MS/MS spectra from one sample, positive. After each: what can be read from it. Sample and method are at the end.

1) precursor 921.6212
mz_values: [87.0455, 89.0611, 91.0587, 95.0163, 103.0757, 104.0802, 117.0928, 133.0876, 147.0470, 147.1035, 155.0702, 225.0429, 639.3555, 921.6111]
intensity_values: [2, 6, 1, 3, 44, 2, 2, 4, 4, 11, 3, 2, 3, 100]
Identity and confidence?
Tentatively CCCCCCCCC=CCCCCCCCC(=O)OCCOCCOCCOCCOCCOCCOCCOCCOCCOCCOCCOCCOCCOCCO or a related isomer (C46H90O16, [M+Na]+). Another ion of the same compound would help confirm this. (p = 0.67). Observed at 8.1 min.
Peak assignments: 87.0455: C4H7O2+ | 89.0611: C4H9O2+ | 103.0757: C5H11O2+ | 117.0928: C6H13O2+ | 921.6111: C46H90NaO16+ precursor

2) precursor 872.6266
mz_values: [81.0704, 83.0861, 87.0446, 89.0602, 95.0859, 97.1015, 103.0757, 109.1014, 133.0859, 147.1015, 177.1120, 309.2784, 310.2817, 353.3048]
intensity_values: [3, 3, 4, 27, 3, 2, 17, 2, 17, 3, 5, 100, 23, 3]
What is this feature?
Likely formula C44H86O15 ([M+NH4]+, ion C44H90NO15+). (p = 0.83). Observed at 8.1 min.
Peak assignments: 87.0446: C4H7O2+ | 89.0602: C4H9O2+ | 103.0757: C5H11O2+ | 177.1120: C8H17O4+ | 309.2784: C20H37O2+
Possible structures for C44H86O15 [M+NH4]+ (probability): CCCCCCCCC=CCCCCCCCC(=O)OCCOCCOCCOCCOCCOCCOCCOCCOCCOCCOCCOCCOCCO (in silico) 21% | other 79%

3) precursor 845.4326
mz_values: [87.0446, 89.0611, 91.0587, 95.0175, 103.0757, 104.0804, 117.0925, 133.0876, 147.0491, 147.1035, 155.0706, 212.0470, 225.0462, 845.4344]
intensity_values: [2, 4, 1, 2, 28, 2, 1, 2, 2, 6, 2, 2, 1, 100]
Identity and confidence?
Small ions: 89.0611 C4H9O2+, 87.0446 C4H7O2+. Observed at 8.1 min.

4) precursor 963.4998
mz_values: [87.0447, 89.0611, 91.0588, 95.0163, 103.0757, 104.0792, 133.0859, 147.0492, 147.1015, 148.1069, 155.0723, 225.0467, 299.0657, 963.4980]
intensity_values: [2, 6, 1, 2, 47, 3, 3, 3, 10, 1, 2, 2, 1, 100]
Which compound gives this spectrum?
Small ions: 89.0611 C4H9O2+, 87.0447 C4H7O2+. Observed at 8.3 min.

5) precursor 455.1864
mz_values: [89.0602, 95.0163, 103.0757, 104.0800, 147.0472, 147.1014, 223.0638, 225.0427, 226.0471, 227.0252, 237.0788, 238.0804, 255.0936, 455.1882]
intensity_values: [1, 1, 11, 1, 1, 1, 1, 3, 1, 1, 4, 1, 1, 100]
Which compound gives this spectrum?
[M+Na]+ of C20H32O10; best candidate, uncertain: 1,4,7,14,17,20-hexaoxacyclohexacosane-8,13,21,26-tetrone, O=C1CCCCC(=O)OCCOCCOC(=O)CCCCC(=O)OCCOCCO1. Class: Carboxylic acids and derivatives. Another ion of the same compound would help confirm this. (p = 0.60). Observed at 8.7 min.
Peak assignments: 89.0602: C4H9O2+ | 103.0757: C5H11O2+ | 147.1014: C7H15O3+ | 455.1882: C20H32NaO10+ precursor

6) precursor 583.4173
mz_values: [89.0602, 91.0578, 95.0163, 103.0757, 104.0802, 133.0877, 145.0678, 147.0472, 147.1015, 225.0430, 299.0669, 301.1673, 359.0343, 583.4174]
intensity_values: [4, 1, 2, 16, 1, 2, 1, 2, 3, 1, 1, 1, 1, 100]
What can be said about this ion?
Likely formula C31H60O8 ([M+Na]+, ion C31H60NaO8+). (p = 0.87). Observed at 8.9 min.
Peak assignments: 103.0757: C5H11O2+ | 147.1015: C7H15O3+ | 301.1673: C15H25O6+ | 583.4174: C31H60NaO8+ precursor
Possible structures for C31H60O8 [M+Na]+ (probability): CCCCCCCCC=CCCCCCCCC(=O)OCCOCCOCCOCCOCCOCCOC (in silico) 19% | other 81%

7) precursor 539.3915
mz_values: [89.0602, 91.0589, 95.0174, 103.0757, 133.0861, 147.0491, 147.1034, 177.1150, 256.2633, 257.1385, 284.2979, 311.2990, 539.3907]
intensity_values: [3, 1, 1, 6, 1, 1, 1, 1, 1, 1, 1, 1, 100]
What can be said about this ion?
Likely formula C29H56O7 ([M+Na]+, ion C29H56NaO7+). Class: Fatty Acyls. Another ion of the same compound would help confirm this. (p = 0.90). Observed at 8.9 min.
Peak assignments: 103.0757: C5H11O2+ | 147.1034: C7H15O3+ | 539.3907: C29H56NaO7+ precursor

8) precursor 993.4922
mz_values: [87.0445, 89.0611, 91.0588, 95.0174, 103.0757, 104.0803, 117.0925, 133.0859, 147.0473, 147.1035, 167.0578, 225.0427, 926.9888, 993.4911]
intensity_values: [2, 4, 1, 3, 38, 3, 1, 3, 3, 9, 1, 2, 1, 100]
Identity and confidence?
Small ions: 89.0611 C4H9O2+, 87.0445 C4H7O2+. Observed at 9.1 min.

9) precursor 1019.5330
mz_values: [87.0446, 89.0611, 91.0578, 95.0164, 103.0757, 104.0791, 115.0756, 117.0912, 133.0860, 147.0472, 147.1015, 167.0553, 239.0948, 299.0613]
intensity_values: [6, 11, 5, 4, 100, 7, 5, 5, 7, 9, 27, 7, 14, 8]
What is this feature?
Small ions: 89.0611 C4H9O2+, 87.0446 C4H7O2+. Observed at 9.7 min.

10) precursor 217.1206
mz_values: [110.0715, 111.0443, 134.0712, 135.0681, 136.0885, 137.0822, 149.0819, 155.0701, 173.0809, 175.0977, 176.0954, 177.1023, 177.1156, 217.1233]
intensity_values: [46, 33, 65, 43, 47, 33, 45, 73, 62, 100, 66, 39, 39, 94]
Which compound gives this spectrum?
No annotation. Observed at 10.2 min.

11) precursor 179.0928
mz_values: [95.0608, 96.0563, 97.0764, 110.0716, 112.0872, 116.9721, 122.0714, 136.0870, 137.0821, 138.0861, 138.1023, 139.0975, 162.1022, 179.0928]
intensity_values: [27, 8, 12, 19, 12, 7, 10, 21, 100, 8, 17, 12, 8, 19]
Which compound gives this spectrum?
Likely formula C8H10N4O ([M+H]+, ion C8H11N4O+). (p = 0.83). Observed at 10.4 min.
Peak assignments: 95.0608: C5H7N2+ loss of C3H4N2O | 96.0563: C4H6N3+ loss of C4H5NO | 97.0764: C5H9N2+ loss of C3H2N2O | 110.0716: C5H8N3+ loss of C3H3NO | 112.0872: C5H10N3+ loss of C3HNO | 122.0714: C6H8N3+ loss of C2H3NO | 136.0870: C7H10N3+ loss of HNCO | 137.0821: C6H9N4+ loss of C2H2O | 179.0928: C8H11N4O+ precursor

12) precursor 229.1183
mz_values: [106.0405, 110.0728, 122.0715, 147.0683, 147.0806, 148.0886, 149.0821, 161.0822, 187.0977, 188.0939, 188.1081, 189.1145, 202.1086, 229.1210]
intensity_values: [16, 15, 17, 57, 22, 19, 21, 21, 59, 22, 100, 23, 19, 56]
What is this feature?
Ion formula probably C11H13N6+. The call may need more than this one scan. (p = 0.60). Observed at 10.4 min.
Peak assignments: 106.0405: C5H4N3+ | 110.0728: C5H8N3+ | 122.0715: C6H8N3+ | 147.0683: C7H7N4+ loss of C4H6N2 | 148.0886: C8H10N3+ loss of C3H3N3 | 149.0821: C7H9N4+ loss of C4H4N2 | 161.0822: C8H9N4+ loss of C3H4N2 | 187.0977: C10H11N4+ loss of CH2N2 | 188.0939: C9H10N5+ loss of C2H3N | 189.1145: C10H13N4+ loss of CN2 | 202.1086: C10H12N5+ loss of HCN | 229.1210: C11H13N6+ precursor

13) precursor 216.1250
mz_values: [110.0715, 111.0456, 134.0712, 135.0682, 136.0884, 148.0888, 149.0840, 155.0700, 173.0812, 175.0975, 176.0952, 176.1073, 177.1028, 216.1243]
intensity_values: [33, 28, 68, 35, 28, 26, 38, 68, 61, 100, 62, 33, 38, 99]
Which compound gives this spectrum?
Ion formula probably C11H14N5+. Another ion of the same compound would help confirm this. (p = 0.78). Observed at 10.7 min.
Peak assignments: 110.0715: C5H8N3+ | 134.0712: C7H8N3+ loss of C4H6N2 | 135.0682: C6H7N4+ loss of C5H7N | 136.0884: C7H10N3+ loss of C4H4N2 | 148.0888: C8H10N3+ loss of C3H4N2 | 149.0840: C7H9N4+ loss of C4H5N | 173.0812: C9H9N4+ loss of C2H5N | 175.0975: C9H11N4+ loss of C2H3N | 176.0952: C8H10N5+ loss of C3H4 | 216.1243: C11H14N5+ precursor

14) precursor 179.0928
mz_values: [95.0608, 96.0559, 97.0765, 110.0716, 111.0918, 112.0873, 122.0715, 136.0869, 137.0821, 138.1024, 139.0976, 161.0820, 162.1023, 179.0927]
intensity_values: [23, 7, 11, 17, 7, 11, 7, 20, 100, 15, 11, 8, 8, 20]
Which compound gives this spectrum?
Likely formula C8H10N4O ([M+H]+, ion C8H11N4O+). (p = 0.83). Observed at 10.8 min.
Peak assignments: 95.0608: C5H7N2+ loss of C3H4N2O | 96.0559: C4H6N3+ loss of C4H5NO | 97.0765: C5H9N2+ loss of C3H2N2O | 110.0716: C5H8N3+ loss of C3H3NO | 111.0918: C6H11N2+ loss of C2N2O | 112.0873: C5H10N3+ loss of C3HNO | 122.0715: C6H8N3+ loss of C2H3NO | 136.0869: C7H10N3+ loss of HNCO | 137.0821: C6H9N4+ loss of C2H2O | 161.0820: C8H9N4+ loss of H2O | 179.0927: C8H11N4O+ precursor

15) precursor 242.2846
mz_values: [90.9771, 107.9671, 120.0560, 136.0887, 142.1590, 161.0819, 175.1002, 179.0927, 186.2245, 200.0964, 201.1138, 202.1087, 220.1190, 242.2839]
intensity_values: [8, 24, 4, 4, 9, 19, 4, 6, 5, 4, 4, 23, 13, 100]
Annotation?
Ion formula probably C16H36N+. Observed at 10.8 min.

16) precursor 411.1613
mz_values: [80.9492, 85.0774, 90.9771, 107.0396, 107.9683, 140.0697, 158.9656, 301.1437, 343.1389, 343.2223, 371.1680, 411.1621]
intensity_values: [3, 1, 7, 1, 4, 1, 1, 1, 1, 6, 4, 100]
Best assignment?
Ion formula probably C18H28NaO9+. Another ion of the same compound would help confirm this. Observed at 10.8 min.

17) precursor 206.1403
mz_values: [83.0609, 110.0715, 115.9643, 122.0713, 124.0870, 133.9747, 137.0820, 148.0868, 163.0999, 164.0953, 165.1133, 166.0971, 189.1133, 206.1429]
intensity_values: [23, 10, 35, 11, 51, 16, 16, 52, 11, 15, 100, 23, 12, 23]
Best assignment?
Composition C10H16N5+; not identified further. A better scan would help confirm this. (p = 0.95). Observed at 10.8 min.
Peak assignments: 83.0609: C4H7N2+ | 110.0715: C5H8N3+ loss of C5H8N2 | 122.0713: C6H8N3+ loss of C4H8N2 | 124.0870: C6H10N3+ loss of C4H6N2 | 137.0820: C6H9N4+ loss of C4H7N | 148.0868: C8H10N3+ loss of C2H6N2 | 165.1133: C8H13N4+ loss of C2H3N | 189.1133: C10H13N4+ loss of NH3 | 206.1429: C10H16N5+ precursor

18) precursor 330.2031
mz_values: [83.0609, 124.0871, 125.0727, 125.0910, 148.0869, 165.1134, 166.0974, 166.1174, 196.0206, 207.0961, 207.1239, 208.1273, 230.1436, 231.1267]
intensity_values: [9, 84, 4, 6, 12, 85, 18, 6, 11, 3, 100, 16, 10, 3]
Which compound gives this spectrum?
Small ions: 83.0609 C4H7N2+. Formula candidates: C15H28N3O5+ (77% of fragment height). Observed at 10.8 min.

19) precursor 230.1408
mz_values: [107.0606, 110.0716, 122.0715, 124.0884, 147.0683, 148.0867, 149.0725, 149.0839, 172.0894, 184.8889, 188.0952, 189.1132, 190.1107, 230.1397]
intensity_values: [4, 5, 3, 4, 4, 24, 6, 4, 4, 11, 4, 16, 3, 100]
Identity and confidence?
Composition C12H16N5+; not identified further. A better scan would help confirm this. (p = 0.92). Observed at 10.8 min.
Peak assignments: 107.0606: C6H7N2+ | 110.0716: C5H8N3+ | 122.0715: C6H8N3+ | 124.0884: C6H10N3+ | 147.0683: C7H7N4+ loss of C5H9N | 148.0867: C8H10N3+ loss of C4H6N2 | 149.0839: C7H9N4+ loss of C5H7N | 188.0952: C9H10N5+ loss of C3H6 | 189.1132: C10H13N4+ loss of C2H3N | 190.1107: C9H12N5+ loss of C3H4 | 230.1397: C12H16N5+ precursor

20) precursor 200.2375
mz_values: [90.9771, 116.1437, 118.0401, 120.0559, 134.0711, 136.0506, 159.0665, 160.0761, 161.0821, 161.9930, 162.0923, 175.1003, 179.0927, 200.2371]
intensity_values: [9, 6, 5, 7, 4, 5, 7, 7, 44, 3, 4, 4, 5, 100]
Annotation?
Ion formula probably C13H30N+. A better scan would help confirm this. Observed at 10.8 min.

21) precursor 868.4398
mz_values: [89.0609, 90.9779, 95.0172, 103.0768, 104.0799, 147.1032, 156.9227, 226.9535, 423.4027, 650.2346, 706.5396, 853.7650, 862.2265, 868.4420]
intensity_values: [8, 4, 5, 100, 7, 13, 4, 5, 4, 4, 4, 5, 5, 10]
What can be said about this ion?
Small ions: 103.0768 C5H11O2+, 89.0609 C4H9O2+. Observed at 10.9 min.

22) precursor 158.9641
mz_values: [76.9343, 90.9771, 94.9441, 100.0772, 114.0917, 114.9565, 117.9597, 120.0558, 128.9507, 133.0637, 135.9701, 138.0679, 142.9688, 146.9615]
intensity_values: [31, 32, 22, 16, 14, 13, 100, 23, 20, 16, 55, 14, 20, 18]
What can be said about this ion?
Reads as inorganic or metal-containing ion. (p = 0.80). Observed at 10.9 min.

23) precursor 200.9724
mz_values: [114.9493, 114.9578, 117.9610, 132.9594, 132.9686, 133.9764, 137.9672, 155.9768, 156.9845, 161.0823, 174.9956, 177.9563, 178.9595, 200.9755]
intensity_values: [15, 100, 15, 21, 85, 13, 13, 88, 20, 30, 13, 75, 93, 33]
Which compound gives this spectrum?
Reads as inorganic or metal-containing ion. (p = 0.80). Observed at 10.9 min.

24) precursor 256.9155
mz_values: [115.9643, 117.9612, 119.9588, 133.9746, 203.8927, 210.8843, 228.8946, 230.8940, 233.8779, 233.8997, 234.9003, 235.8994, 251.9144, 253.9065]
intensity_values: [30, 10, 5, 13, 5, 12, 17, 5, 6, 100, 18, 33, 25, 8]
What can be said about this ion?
Reads as inorganic or metal-containing ion. (p = 0.80). Observed at 10.9 min.

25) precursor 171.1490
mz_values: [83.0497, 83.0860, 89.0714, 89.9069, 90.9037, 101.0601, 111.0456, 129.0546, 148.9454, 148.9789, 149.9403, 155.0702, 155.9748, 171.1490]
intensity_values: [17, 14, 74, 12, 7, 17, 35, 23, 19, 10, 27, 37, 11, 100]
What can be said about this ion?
Likely formula C9H18N2O ([M+H]+, ion C9H19N2O+). Observed at 11.0 min.

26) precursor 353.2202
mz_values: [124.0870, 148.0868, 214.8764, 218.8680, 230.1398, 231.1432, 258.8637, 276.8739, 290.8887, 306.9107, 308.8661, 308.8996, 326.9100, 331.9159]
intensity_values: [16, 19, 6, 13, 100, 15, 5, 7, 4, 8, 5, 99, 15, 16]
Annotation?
Reads as magnesium adduct ion (MgC13H35N3O4S+). (p = 0.71). Observed at 11.0 min.

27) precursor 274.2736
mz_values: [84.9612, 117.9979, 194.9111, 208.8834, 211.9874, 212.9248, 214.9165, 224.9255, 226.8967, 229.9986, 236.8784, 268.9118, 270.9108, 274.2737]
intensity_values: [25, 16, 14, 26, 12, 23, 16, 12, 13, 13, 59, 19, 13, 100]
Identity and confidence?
Likely formula C16H32O2 ([M+NH4]+, ion C16H36NO2+). Much of the strong signal is not assigned to this ion. Observed at 11.0 min.

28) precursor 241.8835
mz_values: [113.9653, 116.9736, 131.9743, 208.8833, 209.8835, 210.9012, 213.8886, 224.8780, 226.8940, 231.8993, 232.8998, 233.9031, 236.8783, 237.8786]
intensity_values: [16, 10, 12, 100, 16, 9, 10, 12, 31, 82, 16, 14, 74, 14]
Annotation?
Reads as inorganic or metal-containing ion. (p = 0.80). Observed at 11.0 min.

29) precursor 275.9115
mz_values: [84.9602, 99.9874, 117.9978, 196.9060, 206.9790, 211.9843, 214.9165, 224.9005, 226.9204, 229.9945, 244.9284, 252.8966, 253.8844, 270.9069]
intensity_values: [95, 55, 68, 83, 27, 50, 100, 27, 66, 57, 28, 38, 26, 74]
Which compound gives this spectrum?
Reads as inorganic or metal-containing ion. (p = 0.80). Observed at 11.1 min.

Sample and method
Organism: Homo sapiens
Mass spectrometer: Q Exactive
Preparation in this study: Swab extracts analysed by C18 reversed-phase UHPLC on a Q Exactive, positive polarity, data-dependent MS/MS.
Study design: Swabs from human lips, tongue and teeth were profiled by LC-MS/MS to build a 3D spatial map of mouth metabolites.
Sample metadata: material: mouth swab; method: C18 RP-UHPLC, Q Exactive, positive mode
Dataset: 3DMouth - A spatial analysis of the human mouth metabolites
Keywords: Human, Swab, Mouth, Teeth
Repository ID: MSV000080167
